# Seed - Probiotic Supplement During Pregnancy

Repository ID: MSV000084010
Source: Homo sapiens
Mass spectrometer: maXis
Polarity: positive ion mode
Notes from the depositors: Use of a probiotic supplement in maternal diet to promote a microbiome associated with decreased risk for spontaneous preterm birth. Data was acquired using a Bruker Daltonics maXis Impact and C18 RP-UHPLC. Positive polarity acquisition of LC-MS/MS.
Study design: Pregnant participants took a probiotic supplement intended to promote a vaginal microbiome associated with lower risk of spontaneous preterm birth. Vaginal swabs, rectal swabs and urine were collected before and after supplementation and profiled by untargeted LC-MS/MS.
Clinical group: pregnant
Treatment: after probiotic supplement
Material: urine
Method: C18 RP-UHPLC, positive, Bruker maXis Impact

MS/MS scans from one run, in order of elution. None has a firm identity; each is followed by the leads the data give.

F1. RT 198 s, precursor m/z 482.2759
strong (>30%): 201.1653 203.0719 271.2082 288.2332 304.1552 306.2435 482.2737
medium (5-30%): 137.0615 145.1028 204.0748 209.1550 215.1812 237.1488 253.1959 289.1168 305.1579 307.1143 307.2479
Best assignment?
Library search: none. No formula scored well. Precursor loses C6H8O6 to 306.2435. Fragments with one fitting formula: 145.1028 C11H13+.

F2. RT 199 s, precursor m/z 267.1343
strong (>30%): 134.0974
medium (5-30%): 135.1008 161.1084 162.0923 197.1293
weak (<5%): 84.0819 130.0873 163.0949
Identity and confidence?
Ion C13H19N2O4+, likely [M+H]+ of C13H18N2O4; structure open. Class: Carboxylic acids and derivatives.
Chance of each structure for C13H18N2O4 [M+H]+: CC(=O)NC(CCCCn1cccc1C=O)C(=O)O (in silico), p=0.19; other, p=0.81
Peak formulas, by exact mass: 134.0974 = C9H12N+; 161.1084 = C10H13N2+; 162.0923 = C10H12NO+; 197.1293 = C10H17N2O2+

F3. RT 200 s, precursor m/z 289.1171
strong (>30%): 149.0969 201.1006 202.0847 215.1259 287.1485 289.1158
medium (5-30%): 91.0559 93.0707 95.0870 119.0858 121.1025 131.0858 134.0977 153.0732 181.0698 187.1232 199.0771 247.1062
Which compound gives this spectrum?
Ion C13H18N2NaO4+, likely [M+Na]+ of C13H18N2O4; structure open. This scan alone may not settle the call.
Peak formulas, by exact mass: 91.0559 = C7H7+; 93.0707 = C7H9+; 95.0870 = C7H11+; 119.0858 = C9H11+; 121.1025 = C9H13+; 131.0858 = C10H11+; 134.0977 = C9H12N+; 149.0969 = C10H13O+; 199.0771 = C13H11O2+; 201.1006 = C10H14N2NaO+; 202.0847 = C10H13NNaO2+; 247.1062 = C11H16N2NaO3+; 289.1158 = C13H18N2NaO4+ precursor

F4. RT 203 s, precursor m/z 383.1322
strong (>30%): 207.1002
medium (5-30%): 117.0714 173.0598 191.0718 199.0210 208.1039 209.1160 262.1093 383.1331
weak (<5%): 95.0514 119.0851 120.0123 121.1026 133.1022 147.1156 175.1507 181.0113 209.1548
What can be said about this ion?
Ion C16H24NaO9+, likely [M+Na]+ of C16H24O9; structure open.
Peak formulas, by exact mass: 117.0714 = C9H9+; 133.1022 = C10H13+; 175.1507 = C13H19+; 191.0718 = C11H11O3+; 207.1002 = C10H16NaO3+; 209.1160 = C10H18NaO3+; 383.1331 = C16H24NaO9+ precursor

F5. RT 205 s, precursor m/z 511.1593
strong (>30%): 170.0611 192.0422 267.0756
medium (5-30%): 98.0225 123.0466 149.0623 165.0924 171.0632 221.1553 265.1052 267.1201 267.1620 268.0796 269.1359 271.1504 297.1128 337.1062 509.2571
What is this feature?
Best ion formula, uncertain: C26H24N4NaO6+. This scan alone may not settle the call.
Peak formulas, by exact mass: 98.0225 = C2H5NNaO2+; 165.0924 = C10H13O2+; 170.0611 = C11H8NO+; 267.1201 = C21H15+; 271.1504 = C21H19+

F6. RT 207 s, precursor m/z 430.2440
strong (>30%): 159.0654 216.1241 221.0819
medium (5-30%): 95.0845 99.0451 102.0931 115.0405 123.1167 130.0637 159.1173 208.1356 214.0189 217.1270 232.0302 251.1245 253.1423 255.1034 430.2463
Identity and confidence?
[M+H]+ of C21H35NO8, probably COC(=O)CCC(=O)OCCN1C(C)(C)CC(OC(=O)CCC(=O)OC)CC1(C)C. This scan alone may not settle the call.
Chance of each structure for C21H35NO8 [M+H]+: COC(=O)CCC(=O)OCCN1C(C)(C)CC(OC(=O)CCC(=O)OC)CC1(C)C, p=0.73; other, p=0.27
Peak formulas, by exact mass: 99.0451 = C5H7O2+; 102.0931 = C5H12NO+; 115.0405 = C5H7O3+; 123.1167 = C9H15+; 159.0654 = C7H11O4+; 159.1173 = C12H15+; 208.1356 = C12H18NO2+; 216.1241 = C10H18NO4+; 221.0819 = C12H13O4+; 430.2463 = C21H36NO8+ precursor

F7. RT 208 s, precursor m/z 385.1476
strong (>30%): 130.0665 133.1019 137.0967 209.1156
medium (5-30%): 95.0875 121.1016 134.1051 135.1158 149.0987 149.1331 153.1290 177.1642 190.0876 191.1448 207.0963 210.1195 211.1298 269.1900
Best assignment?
Best ion formula, uncertain: C16H26NaO9+.
Peak formulas, by exact mass: 95.0875 = C7H11+; 121.1016 = C9H13+; 133.1019 = C10H13+; 137.0967 = C9H13O+; 149.1331 = C11H17+; 153.1290 = C10H17O+; 177.1642 = C13H21+; 191.1448 = C13H19O+; 209.1156 = C10H18NaO3+

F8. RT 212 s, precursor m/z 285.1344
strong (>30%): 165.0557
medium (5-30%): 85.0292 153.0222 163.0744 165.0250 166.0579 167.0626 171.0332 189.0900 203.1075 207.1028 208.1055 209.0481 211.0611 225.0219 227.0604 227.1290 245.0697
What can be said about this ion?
Best ion formula, uncertain: C14H21O6+. This scan alone may not settle the call.
Peak formulas, by exact mass: 85.0292 = C4H5O2+; 165.0557 = C9H9O3+; 203.1075 = C13H15O2+; 207.1028 = C12H15O3+; 211.0611 = C10H11O5+; 227.1290 = C12H19O4+

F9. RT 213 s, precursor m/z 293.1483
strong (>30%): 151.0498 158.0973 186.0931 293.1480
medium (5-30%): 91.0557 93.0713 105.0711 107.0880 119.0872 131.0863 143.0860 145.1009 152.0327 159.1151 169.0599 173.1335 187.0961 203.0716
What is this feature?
A weak lead: FA 8:1 amide of glutamine, C13H22N2O4, [M+Na]+. This scan alone may not settle the call.
Peak formulas, by exact mass: 91.0557 = C7H7+; 93.0713 = C7H9+; 105.0711 = C8H9+; 119.0872 = C9H11+; 131.0863 = C10H11+; 143.0860 = C11H11+; 151.0498 = C5H8N2NaO2+; 152.0327 = C5H7NNaO3+; 158.0973 = C11H12N+; 169.0599 = C5H10N2NaO3+; 186.0931 = C12H12NO+; 293.1480 = C13H22N2NaO4+ precursor

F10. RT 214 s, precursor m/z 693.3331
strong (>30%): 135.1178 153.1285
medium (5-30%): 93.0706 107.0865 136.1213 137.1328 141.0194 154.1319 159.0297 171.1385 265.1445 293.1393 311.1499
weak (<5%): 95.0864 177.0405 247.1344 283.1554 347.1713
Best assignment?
Best ion formula, uncertain: C32H53O16+.
Peak formulas, by exact mass: 93.0706 = C7H9+; 95.0864 = C7H11+; 107.0865 = C8H11+; 135.1178 = C10H15+; 137.1328 = C10H17+; 141.0194 = C6H5O4+; 153.1285 = C10H17O+; 159.0297 = C6H7O5+; 171.1385 = C10H19O2+; 177.0405 = C6H9O6+; 247.1344 = C15H19O3+; 265.1445 = C15H21O4+; 283.1554 = C15H23O5+; 293.1393 = C16H21O5+; 311.1499 = C16H23O6+; 347.1713 = C16H27O8+

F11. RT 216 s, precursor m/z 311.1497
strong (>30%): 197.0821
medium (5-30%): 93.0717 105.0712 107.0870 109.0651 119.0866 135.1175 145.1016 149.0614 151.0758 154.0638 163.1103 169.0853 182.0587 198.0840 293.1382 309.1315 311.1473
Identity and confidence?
Best ion formula, uncertain: C16H23O6+.
Chance of each structure for C16H22O6 [M+H]+: COC1=C(OC)C(=O)C(CCC(C)CCC(=O)O)=C(C)C1=O, p=0.21; COc1c(O)c(C)c2c(c1OC)OC(C)(CCC(=O)O)CC2, p=0.14; other, p=0.65
Peak formulas, by exact mass: 93.0717 = C7H9+; 105.0712 = C8H9+; 107.0870 = C8H11+; 109.0651 = C7H9O+; 119.0866 = C9H11+; 135.1175 = C10H15+; 145.1016 = C11H13+; 149.0614 = C9H9O2+; 151.0758 = C9H11O2+; 197.0821 = C10H13O4+; 293.1382 = C16H21O5+

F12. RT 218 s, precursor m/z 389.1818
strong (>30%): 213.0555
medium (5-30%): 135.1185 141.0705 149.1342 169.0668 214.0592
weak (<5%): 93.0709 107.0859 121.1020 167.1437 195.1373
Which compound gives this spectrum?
Best ion formula, uncertain: C18H29O9+. This scan alone may not settle the call.
Peak formulas, by exact mass: 135.1185 = C10H15+; 141.0705 = C11H9+; 149.1342 = C11H17+; 169.0668 = C12H9O+; 213.0555 = C13H9O3+

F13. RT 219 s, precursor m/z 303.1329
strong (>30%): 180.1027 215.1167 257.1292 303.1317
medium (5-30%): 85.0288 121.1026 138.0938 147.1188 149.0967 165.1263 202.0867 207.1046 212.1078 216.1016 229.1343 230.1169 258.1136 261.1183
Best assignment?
Ion C14H20N2NaO4+, likely [M+Na]+ of C14H20N2O4; structure open. This ion alone may not settle the call.
Peak formulas, by exact mass: 85.0288 = C4H5O2+; 121.1026 = C9H13+; 147.1188 = C11H15+; 149.0967 = C10H13O+; 180.1027 = C10H14NO2+; 207.1046 = C12H15O3+; 215.1167 = C11H16N2NaO+; 216.1016 = C11H15NNaO2+; 230.1169 = C12H17NNaO2+; 257.1292 = C13H18N2NaO2+; 258.1136 = C13H17NNaO3+; 303.1317 = C14H20N2NaO4+ precursor

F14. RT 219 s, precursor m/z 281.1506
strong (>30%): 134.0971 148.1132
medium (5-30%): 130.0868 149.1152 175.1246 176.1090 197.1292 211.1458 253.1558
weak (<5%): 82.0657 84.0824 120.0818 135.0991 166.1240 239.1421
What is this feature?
Ion C14H21N2O4+, likely [M+H]+ of C14H20N2O4; structure open.
Chance of each structure for C14H20N2O4 [M+H]+: CC(=O)NC(CCCCn1c(C)ccc1C=O)C(=O)O (in silico), p=0.17; other, p=0.83
Peak formulas, by exact mass: 84.0824 = C5H10N+; 130.0868 = C6H12NO2+; 134.0971 = C9H12N+; 148.1132 = C10H14N+; 166.1240 = C10H16NO+; 175.1246 = C11H15N2+; 176.1090 = C11H14NO+; 197.1292 = C10H17N2O2+; 211.1458 = C11H19N2O2+; 253.1558 = C13H21N2O3+

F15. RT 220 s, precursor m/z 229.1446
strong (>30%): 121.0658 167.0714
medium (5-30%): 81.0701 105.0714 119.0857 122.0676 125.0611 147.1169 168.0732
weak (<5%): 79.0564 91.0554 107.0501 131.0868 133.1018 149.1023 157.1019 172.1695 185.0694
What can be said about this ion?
Ion C12H21O4+, likely [M+H]+ of C12H20O4; structure open.
Peak formulas, by exact mass: 81.0701 = C6H9+; 105.0714 = C8H9+; 119.0857 = C9H11+; 121.0658 = C8H9O+; 125.0611 = C7H9O2+; 131.0868 = C10H11+; 133.1018 = C10H13+; 147.1169 = C11H15+; 167.0714 = C9H11O3+
